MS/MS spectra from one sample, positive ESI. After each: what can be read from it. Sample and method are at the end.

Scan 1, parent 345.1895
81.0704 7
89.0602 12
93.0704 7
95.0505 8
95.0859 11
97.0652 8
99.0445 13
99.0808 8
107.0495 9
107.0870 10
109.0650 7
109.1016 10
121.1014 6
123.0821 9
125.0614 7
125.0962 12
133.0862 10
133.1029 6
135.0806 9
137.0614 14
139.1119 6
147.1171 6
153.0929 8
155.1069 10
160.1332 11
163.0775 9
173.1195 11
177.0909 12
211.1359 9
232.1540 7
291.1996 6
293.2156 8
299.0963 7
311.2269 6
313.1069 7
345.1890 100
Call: Best ion formula, uncertain: C17H29O7+. Another ion of the same compound would help confirm this. Confidence 0.82. Elutes at 196 s.
Fragment ions: m/z 345.1890 C17H29O7+ (precursor); m/z 177.0909 C11H13O2+; m/z 155.1069 C9H15O2+; m/z 147.1171 C11H15+; m/z 139.1119 C9H15O+; m/z 135.0806 C9H11O+; m/z 125.0962 C8H13O+; m/z 121.1014 C9H13+; m/z 109.1016 C8H13+; m/z 109.0650 C7H9O+; m/z 107.0495 C7H7O+; m/z 99.0808 C6H11O+; m/z 99.0445 C5H7O2+; m/z 97.0652 C6H9O+; m/z 95.0859 C7H11+; m/z 93.0704 C7H9+; m/z 89.0602 C4H9O2+; m/z 81.0704 C6H9+

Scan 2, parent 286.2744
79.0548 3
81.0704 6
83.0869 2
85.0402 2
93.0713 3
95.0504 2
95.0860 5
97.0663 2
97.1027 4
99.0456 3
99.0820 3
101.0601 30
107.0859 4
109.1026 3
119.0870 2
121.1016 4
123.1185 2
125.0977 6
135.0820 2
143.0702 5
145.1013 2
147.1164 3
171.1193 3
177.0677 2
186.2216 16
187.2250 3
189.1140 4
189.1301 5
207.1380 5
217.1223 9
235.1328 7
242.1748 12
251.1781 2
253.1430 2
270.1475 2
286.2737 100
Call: Fragments with one fitting formula: 101.0601 C5H9O2+, 85.0402 C3H5N2O+, 81.0704 C6H9+, 79.0548 C6H7+. No formula scored well. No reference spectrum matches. Elutes at 198 s.

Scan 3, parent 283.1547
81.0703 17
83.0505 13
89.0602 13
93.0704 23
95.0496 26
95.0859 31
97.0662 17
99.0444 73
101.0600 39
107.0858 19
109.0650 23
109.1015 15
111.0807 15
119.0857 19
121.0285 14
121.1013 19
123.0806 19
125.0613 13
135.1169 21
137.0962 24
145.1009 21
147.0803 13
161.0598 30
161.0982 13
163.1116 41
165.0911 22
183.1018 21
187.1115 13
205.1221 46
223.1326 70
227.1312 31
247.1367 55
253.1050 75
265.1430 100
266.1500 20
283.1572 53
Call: Neutral losses: C6H10O4 to 137.0962, C6H10O5 to 121.1013. Fragments with one fitting formula: 145.1009 C11H13+, 135.1169 C10H15+, 121.1013 C9H13+, 119.0857 C9H11+, 111.0807 C7H11O+, 109.1015 C8H13+, 109.0650 C7H9O+, 107.0858 C8H11+, 101.0600 C5H9O2+, 99.0444 C5H7O2+, 95.0859 C7H11+, 95.0496 C6H7O+, 93.0704 C7H9+, 89.0602 C4H9O2+, 81.0703 C6H9+. No formula scored well. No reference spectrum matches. Elutes at 184 s.

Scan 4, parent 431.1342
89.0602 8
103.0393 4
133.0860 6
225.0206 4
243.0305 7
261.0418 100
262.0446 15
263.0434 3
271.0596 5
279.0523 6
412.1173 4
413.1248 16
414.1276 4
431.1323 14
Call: Neutral losses: H2O to 413.1248. Fragments with one fitting formula: 89.0602 C4H9O2+. Tentative formulas, best first: C20H25ClN2NaO5+ (score 0.11, explains 93%). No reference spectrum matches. Elutes at 169 s.

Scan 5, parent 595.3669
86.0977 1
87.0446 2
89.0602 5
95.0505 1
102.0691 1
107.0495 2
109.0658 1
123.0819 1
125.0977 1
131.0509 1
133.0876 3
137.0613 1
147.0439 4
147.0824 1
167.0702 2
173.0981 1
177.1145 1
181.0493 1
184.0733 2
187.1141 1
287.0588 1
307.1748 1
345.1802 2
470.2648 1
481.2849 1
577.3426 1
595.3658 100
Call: Fragments with one fitting formula: 109.0658 C7H9O+, 107.0495 C7H7O+, 89.0602 C4H9O2+, 87.0446 C4H7O2+. Often a marker: 89.0602 (polyethylene glycol unit); isomers are possible. No formula scored well. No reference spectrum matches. Elutes at 200 s.

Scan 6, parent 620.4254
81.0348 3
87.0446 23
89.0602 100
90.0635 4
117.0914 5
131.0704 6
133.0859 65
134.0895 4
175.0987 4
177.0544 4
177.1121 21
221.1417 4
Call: Best ion formula, uncertain: C28H62NO13+. Confidence 0.51. Elutes at 191 s.
Fragment ions: m/z 177.1121 C8H17O4+; m/z 131.0704 C6H11O3+; m/z 117.0914 C6H13O2+; m/z 89.0602 C4H9O2+; m/z 87.0446 C4H7O2+

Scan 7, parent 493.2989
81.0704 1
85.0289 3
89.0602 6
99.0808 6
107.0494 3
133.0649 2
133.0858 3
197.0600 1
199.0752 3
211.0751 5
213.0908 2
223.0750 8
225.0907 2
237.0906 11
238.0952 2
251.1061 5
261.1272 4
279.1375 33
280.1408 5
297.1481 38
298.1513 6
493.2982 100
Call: Ion formula C22H46NaO10+; adduct and structure open. Another ion of the same compound would help confirm this. Elutes at 179 s.

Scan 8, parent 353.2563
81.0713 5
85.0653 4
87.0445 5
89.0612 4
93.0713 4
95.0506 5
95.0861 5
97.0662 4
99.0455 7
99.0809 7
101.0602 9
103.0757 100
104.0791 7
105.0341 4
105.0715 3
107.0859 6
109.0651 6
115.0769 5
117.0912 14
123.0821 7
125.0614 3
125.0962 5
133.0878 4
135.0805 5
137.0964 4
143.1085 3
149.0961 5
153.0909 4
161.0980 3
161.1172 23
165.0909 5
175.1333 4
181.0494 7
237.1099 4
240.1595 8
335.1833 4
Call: Fragments with one fitting formula: 117.0912 C6H13O2+, 109.0651 C7H9O+, 107.0859 C8H11+, 103.0757 C5H11O2+, 101.0602 C5H9O2+, 99.0809 C6H11O+. No formula scored well. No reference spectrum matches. Elutes at 179 s.

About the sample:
Source given for the study: environmental samples
Acquired on: Q Exactive
Material: surface swab
Extract: 50% ethanol swab
Setting: roommates apartment
Data set: MS Human Habitat Group 4
Keywords: Room, floor, furniture, environment
Accession: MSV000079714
